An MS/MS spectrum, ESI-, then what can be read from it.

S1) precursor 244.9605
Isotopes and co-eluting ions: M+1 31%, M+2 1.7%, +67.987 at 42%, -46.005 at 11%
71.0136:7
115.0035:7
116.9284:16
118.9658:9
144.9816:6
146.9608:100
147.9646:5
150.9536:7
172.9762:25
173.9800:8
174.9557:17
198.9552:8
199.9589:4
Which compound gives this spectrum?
Likely inorganic or metal-containing ion. (p = 0.80). RT = 2.6 min CE 40.

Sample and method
Sample origin: Caenorhabditis elegans
Preparation in this study: Pooled samples resuspended in 120 uL water; HSS T3 UPLC, water/acetonitrile with 0.1% formic acid gradient; Q Exactive Orbitrap, positive and negative, 70-1000 m/z, data-dependent MS/MS.
This injection: treatment: heat shock; fraction: 4-4.5 min; method: negative mode; fractionation: fraction 4-4.5 min
Project: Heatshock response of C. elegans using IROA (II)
